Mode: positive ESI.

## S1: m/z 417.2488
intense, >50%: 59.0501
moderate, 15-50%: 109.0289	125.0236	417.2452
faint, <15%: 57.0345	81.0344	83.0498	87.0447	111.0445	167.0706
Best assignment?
Ion formula probably C21H37O8+. It comes off at 9.0 min.
Peak formulas, by exact mass: 417.2452 = C21H37O8+ precursor; 167.0706 = C9H11O3+; 125.0236 = C6H5O3+; 111.0445 = C6H7O2+; 109.0289 = C6H5O2+; 87.0447 = C4H7O2+; 83.0498 = C5H7O+; 81.0344 = C5H5O+; 59.0501 = C3H7O+; 57.0345 = C3H5O+

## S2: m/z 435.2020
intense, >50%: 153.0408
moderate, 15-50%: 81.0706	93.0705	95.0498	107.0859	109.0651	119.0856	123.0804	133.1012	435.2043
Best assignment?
Ion formula probably C23H31O8+. It comes off at 9.1 min.
Peak formulas, by exact mass: 435.2043 = C23H31O8+ precursor; 153.0408 = C4H9O6+; 119.0856 = C9H11+; 109.0651 = C7H9O+; 107.0859 = C8H11+; 95.0498 = C6H7O+; 93.0705 = C7H9+; 81.0706 = C6H9+

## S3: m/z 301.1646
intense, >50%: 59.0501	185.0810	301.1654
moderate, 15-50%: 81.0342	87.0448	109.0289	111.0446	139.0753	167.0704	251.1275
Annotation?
Likely formula C15H24O6 ([M+H]+, ion C15H25O6+). It comes off at 9.1 min.
Candidates for C15H24O6 [M+H]+, with the chance of each: CC1(C)OC2C3OC(C)(C)OC3C3OC(C)(C)OC3C2O1 14%; C=CCOCC1OC2OC(C)(C)OC2C2OC(C)(C)OC12 4%; something else 82%
Peak formulas, by exact mass: 301.1654 = C15H25O6+ precursor; 185.0810 = C9H13O4+; 167.0704 = C9H11O3+; 139.0753 = C8H11O2+; 111.0446 = C6H7O2+; 109.0289 = C6H5O2+; 87.0448 = C4H7O2+; 81.0342 = C5H5O+; 59.0501 = C3H7O+

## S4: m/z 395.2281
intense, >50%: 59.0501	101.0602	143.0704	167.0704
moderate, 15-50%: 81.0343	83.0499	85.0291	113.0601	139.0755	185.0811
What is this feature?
Ion formula probably C18H35O9+. It comes off at 9.1 min.
Peak formulas, by exact mass: 185.0811 = C9H13O4+; 167.0704 = C9H11O3+; 143.0704 = C7H11O3+; 139.0755 = C8H11O2+; 113.0601 = C6H9O2+; 101.0602 = C5H9O2+; 85.0291 = C4H5O2+; 83.0499 = C5H7O+; 81.0343 = C5H5O+; 59.0501 = C3H7O+

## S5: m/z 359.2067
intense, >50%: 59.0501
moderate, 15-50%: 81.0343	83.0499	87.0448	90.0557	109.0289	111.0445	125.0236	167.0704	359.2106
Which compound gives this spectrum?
Likely formula C18H30O7 ([M+H]+, ion C18H31O7+). It comes off at 9.2 min.
Peak formulas, by exact mass: 359.2106 = C18H31O7+ precursor; 167.0704 = C9H11O3+; 125.0236 = C6H5O3+; 111.0445 = C6H7O2+; 109.0289 = C6H5O2+; 87.0448 = C4H7O2+; 83.0499 = C5H7O+; 81.0343 = C5H5O+; 59.0501 = C3H7O+

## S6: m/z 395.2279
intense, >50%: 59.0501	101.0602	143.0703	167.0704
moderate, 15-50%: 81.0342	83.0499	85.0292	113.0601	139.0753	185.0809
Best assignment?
Ion formula probably C18H35O9+. It comes off at 9.0 min.
Peak formulas, by exact mass: 185.0809 = C9H13O4+; 167.0704 = C9H11O3+; 143.0703 = C7H11O3+; 139.0753 = C8H11O2+; 113.0601 = C6H9O2+; 101.0602 = C5H9O2+; 85.0292 = C4H5O2+; 83.0499 = C5H7O+; 81.0342 = C5H5O+; 59.0501 = C3H7O+

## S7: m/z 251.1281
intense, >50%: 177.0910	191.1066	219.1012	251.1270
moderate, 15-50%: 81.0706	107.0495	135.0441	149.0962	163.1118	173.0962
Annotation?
Neutral losses: C2H4O2 to 191.1066. By mass alone: 107.0495 C7H7O+, 81.0706 C6H9+. It comes off at 9.0 min.

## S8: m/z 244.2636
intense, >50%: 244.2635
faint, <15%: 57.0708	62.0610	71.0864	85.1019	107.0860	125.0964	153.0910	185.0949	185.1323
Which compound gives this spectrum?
[M+H]+ of C15H33NO; a weak lead is 2-(tridecan-2-ylamino)ethanol, CCCCCCCCCCCC(C)NCCO or something close to it. It comes off at 9.2 min.

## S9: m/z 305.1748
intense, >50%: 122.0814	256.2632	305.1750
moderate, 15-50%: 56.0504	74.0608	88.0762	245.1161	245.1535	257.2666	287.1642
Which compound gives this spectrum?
Likely formula C18H24O4 ([M+H]+, ion C18H25O4+). It comes off at 9.0 min.
Peak formulas, by exact mass: 305.1750 = C18H25O4+ precursor; 287.1642 = C18H23O3+ (loss of H2O); 245.1535 = C16H21O2+ (loss of C2H4O2)

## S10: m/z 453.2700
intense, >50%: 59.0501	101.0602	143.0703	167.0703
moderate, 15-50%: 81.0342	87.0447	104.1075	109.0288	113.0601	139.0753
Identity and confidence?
Likely formula C21H40O10 ([M+H]+, ion C21H41O10+). It comes off at 9.0 min.
Peak formulas, by exact mass: 167.0703 = C9H11O3+; 143.0703 = C7H11O3+; 139.0753 = C8H11O2+; 113.0601 = C6H9O2+; 109.0288 = C6H5O2+; 101.0602 = C5H9O2+; 87.0447 = C4H7O2+; 81.0342 = C5H5O+; 59.0501 = C3H7O+

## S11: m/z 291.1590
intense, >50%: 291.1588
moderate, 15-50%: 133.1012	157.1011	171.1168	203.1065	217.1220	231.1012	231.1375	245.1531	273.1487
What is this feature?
Composition C17H23O4+; not identified further. It comes off at 8.9 min.
Peak formulas, by exact mass: 291.1588 = C17H23O4+ precursor; 273.1487 = C17H21O3+ (loss of H2O); 203.1065 = C13H15O2+ (loss of C4H8O2); 171.1168 = C13H15+; 157.1011 = C12H13+

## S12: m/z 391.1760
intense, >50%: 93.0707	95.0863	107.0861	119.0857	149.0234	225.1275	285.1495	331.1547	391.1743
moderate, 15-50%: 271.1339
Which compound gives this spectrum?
Likely formula C21H26O7 ([M+H]+, ion C21H27O7+). It comes off at 9.0 min.
Peak formulas, by exact mass: 391.1743 = C21H27O7+ precursor; 331.1547 = C19H23O5+ (loss of C2H4O2); 285.1495 = C18H21O3+; 271.1339 = C17H19O3+; 225.1275 = C16H17O+; 149.0234 = C8H5O3+; 119.0857 = C9H11+; 107.0861 = C8H11+; 95.0863 = C7H11+; 93.0707 = C7H9+

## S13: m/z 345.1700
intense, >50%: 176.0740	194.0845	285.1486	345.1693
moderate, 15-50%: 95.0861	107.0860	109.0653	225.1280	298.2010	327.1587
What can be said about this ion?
Composition C20H25O5+; not identified further. It comes off at 9.0 min.
Peak formulas, by exact mass: 345.1693 = C20H25O5+ precursor; 285.1486 = C18H21O3+ (loss of C2H4O2); 225.1280 = C16H17O+; 109.0653 = C7H9O+; 107.0860 = C8H11+; 95.0861 = C7H11+

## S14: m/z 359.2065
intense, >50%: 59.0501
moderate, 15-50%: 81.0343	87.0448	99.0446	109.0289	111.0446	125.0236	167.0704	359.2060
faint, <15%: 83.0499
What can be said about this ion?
Likely formula C18H30O7 ([M+H]+, ion C18H31O7+). It comes off at 9.1 min.
Peak formulas, by exact mass: 359.2060 = C18H31O7+ precursor; 167.0704 = C9H11O3+; 125.0236 = C6H5O3+; 111.0446 = C6H7O2+; 109.0289 = C6H5O2+; 99.0446 = C5H7O2+; 87.0448 = C4H7O2+; 83.0499 = C5H7O+; 81.0343 = C5H5O+; 59.0501 = C3H7O+

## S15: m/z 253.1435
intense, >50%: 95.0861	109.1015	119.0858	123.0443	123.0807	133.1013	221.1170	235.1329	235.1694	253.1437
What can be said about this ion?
Composition C14H21O4+; not identified further. It comes off at 9.3 min.
Peak formulas, by exact mass: 253.1437 = C14H21O4+ precursor; 235.1329 = C14H19O3+ (loss of H2O); 221.1170 = C13H17O3+ (loss of CH4O); 123.0443 = C7H7O2+; 119.0858 = C9H11+; 109.1015 = C8H13+; 95.0861 = C7H11+

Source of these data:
Listed for the study as a whole: Synechococcus, environmental samples
Mass spectrometer: Q Exactive
Method: Pos mode, MS2
Project: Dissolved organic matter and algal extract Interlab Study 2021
